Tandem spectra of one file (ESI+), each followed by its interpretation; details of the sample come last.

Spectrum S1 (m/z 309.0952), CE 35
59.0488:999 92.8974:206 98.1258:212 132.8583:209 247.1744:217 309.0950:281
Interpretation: Best ion formula, uncertain: C15H17O7+. Possibly formed in the source. Retention time: 272 s.
Peaks: 59.0488 = C3H7O+ | 309.0950 = C15H17O7+ (precursor)

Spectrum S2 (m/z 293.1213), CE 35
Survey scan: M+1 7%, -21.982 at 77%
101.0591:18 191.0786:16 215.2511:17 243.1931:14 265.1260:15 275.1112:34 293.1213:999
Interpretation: Likely formula C11H18N4O4 ([M+Na]+, ion C11H18N4NaO4+). Retention time: 272 s.
Peaks: 101.0591 = C5H9O2+ | 191.0786 = C8H12N2NaO2+ | 265.1260 = C10H18N4NaO3+ | 275.1112 = C11H16N4NaO3+ | 293.1213 = C11H18N4NaO4+ (precursor)
Possible structures for C11H18N4O4 [M+Na]+ (probability): CC(NC(=O)C1CCCN1C=O)C(=O)NCC(N)=O (in silico) 12% | other 88%

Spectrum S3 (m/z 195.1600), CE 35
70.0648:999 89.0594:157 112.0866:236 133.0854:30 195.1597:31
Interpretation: Best ion formula, uncertain: C10H19N4+. The spectrum may be mixed. Retention time: 273 s.
Peaks: 70.0648 = C4H8N+ | 112.0866 = C5H10N3+ | 195.1597 = C10H19N4+ (precursor)

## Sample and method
Sample origin: Homo sapiens
Mass spectrometer: Obitrap ID-X Tribrid
Run details: clinical group: deceased body donor; material: tibial bone; decomposition stage: Skeletonised; method: HILIC, positive ESI, metabolomics; time: 790 days post-mortem
Title: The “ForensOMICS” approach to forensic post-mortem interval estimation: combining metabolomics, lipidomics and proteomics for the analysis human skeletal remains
